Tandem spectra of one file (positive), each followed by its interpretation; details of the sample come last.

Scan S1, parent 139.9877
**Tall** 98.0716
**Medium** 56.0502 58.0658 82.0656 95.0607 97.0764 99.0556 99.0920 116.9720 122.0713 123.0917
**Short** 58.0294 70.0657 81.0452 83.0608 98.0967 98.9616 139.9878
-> Likely inorganic or metal-containing ion. This scan alone may not settle the call. Eluted at 7.5 min.

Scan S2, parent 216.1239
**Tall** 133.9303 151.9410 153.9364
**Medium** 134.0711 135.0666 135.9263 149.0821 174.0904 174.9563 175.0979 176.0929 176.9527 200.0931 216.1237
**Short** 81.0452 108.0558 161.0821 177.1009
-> Tentative composition C11H14N5+. The call may need more than this one scan. Much of the strong signal is not assigned to this ion. Eluted at 7.5 min.

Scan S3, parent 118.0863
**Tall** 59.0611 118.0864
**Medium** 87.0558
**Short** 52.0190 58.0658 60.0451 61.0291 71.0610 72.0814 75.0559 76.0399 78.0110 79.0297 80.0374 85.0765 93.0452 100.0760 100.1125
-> Ion formula C5H12NO2+; adduct and structure open. Eluted at 7.5 min.

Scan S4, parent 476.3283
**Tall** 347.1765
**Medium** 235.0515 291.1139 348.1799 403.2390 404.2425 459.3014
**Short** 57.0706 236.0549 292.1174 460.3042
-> [M+NH4]+ of C28H43O3P; best candidate, uncertain: bis(2,4-ditert-butylphenyl) hydrogen phosphite, CC(C)(C)c1ccc(OP(O)Oc2ccc(C(C)(C)C)cc2C(C)(C)C)c(C(C)(C)C)c1. Eluted at 7.5 min.
Fragment ions: 459.3014 C28H44O3P+; 403.2390 C24H36O3P+; 347.1765 C20H28O3P+; 291.1139 C16H20O3P+; 235.0515 C12H12O3P+; 57.0706 C4H9+
Chance of each structure for C28H43O3P [M+NH4]+: 0.59 bis(2,4-ditert-butylphenyl) hydrogen phosphite, CC(C)(C)c1ccc(OP(O)Oc2ccc(C(C)(C)C)cc2C(C)(C)C)c(C(C)(C)C)c1; 0.41 none of these

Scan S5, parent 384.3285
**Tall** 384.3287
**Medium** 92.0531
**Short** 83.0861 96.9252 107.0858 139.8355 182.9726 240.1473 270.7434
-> By mass alone: 107.0858 C8H11+, 83.0861 C6H11+. Eluted at 7.5 min.

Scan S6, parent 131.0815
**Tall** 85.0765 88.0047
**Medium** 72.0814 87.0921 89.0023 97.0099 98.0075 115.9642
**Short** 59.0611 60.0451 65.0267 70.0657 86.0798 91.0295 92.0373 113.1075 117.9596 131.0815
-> C5H11N2O2+; most likely C5H10N2O2 as [M+H]+. No structure assigned. Eluted at 7.5 min.
Fragment ions: 131.0815 C5H11N2O2+ (precursor); 87.0921 C4H11N2+; 85.0765 C4H9N2+; 72.0814 C4H10N+; 70.0657 C4H8N+; 60.0451 C2H6NO+; 59.0611 C2H7N2+

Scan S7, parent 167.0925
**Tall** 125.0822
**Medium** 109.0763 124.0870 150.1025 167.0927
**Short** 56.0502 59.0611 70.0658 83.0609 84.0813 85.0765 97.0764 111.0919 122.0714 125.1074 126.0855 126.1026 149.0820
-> C7H11N4O+; most likely C7H10N4O as [M+H]+. No structure assigned. Eluted at 7.5 min.
Fragment ions: 167.0927 C7H11N4O+ (precursor); 149.0820 C7H9N4+; 125.0822 C5H9N4+; 124.0870 C6H10N3+; 122.0714 C6H8N3+; 111.0919 C6H11N2+; 109.0763 C6H9N2+; 97.0764 C5H9N2+; 85.0765 C4H9N2+; 84.0813 C5H10N+; 83.0609 C4H7N2+; 70.0658 C4H8N+; 59.0611 C2H7N2+; 56.0502 C3H6N+
Chance of each structure for C7H10N4O [M+H]+: 0.09 CC(=O)Nc1nc(C)nc(C)n1 (in silico); 0.05 CC(=O)Nc1nnc(C)c(C)n1 (in silico); 0.04 N-(4-amino-2-methylpyrimidin-5-yl)acetamide, CC(=O)Nc1cnc(C)nc1N; 0.82 none of these

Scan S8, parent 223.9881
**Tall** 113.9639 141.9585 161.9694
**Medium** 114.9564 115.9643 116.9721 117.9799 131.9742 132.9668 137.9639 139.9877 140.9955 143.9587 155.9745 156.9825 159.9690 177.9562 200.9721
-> Likely inorganic or metal-containing ion. Eluted at 7.5 min.

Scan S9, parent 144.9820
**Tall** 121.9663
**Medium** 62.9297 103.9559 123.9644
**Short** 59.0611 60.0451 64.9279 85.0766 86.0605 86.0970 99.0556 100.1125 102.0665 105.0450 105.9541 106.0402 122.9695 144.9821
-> Likely inorganic or metal-containing ion. Eluted at 7.6 min.

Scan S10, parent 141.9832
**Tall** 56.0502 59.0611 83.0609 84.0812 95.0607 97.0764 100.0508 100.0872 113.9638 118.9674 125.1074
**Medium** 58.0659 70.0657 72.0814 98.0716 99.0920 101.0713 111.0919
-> No confident match or formula. Eluted at 7.6 min.

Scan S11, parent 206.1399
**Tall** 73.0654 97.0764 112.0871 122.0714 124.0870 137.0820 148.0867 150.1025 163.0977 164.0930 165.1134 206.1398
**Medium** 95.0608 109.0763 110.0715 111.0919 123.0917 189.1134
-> Tentative composition C10H16N5+. Eluted at 7.7 min.
Fragment ions: 206.1398 C10H16N5+ (precursor); 189.1134 C10H13N4+; 165.1134 C8H13N4+; 164.0930 C7H10N5+; 163.0977 C8H11N4+; 150.1025 C8H12N3+; 148.0867 C8H10N3+; 137.0820 C6H9N4+; 124.0870 C6H10N3+; 123.0917 C7H11N2+; 122.0714 C6H8N3+; 112.0871 C5H10N3+; 111.0919 C6H11N2+; 110.0715 C5H8N3+; 109.0763 C6H9N2+; 97.0764 C5H9N2+; 95.0608 C5H7N2+

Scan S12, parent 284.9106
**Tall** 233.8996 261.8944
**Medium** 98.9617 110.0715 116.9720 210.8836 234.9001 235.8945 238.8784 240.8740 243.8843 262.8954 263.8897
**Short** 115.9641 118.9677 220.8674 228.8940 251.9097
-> Likely inorganic or metal-containing ion. Eluted at 7.7 min.

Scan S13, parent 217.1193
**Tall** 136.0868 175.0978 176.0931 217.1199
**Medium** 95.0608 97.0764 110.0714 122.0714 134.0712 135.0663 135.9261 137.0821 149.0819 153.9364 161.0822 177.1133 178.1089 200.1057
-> Ion formula C10H13N6+; adduct and structure open. This scan alone may not settle the call. Eluted at 7.7 min.
Fragment ions: 217.1199 C10H13N6+ (precursor); 178.1089 C8H12N5+; 176.0931 C8H10N5+; 175.0978 C9H11N4+; 161.0822 C8H9N4+; 149.0819 C7H9N4+; 137.0821 C6H9N4+; 136.0868 C7H10N3+; 135.0663 C6H7N4+; 134.0712 C7H8N3+; 122.0714 C6H8N3+; 110.0714 C5H8N3+; 97.0764 C5H9N2+; 95.0608 C5H7N2+

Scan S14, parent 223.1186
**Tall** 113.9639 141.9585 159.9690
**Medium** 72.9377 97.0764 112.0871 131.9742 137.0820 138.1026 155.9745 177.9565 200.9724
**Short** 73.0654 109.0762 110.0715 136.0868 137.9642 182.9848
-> Tentative composition C9H19O6+. The call may need more than this one scan. Much of the strong signal is not assigned to this ion. Eluted at 7.7 min.

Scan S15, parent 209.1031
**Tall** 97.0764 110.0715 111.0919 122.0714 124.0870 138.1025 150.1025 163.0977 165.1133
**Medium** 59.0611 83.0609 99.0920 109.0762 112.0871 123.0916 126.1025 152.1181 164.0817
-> Tentative composition C9H13N4O2+. Eluted at 7.7 min.
Fragment ions: 165.1133 C8H13N4+; 164.0817 C8H10N3O+; 163.0977 C8H11N4+; 150.1025 C8H12N3+; 138.1025 C7H12N3+; 126.1025 C6H12N3+; 124.0870 C6H10N3+; 123.0916 C7H11N2+; 122.0714 C6H8N3+; 112.0871 C5H10N3+; 111.0919 C6H11N2+; 110.0715 C5H8N3+; 109.0762 C6H9N2+; 99.0920 C5H11N2+; 97.0764 C5H9N2+; 83.0609 C4H7N2+; 59.0611 C2H7N2+

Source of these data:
Acquired on: Q Exactive
Run type: blank
Project: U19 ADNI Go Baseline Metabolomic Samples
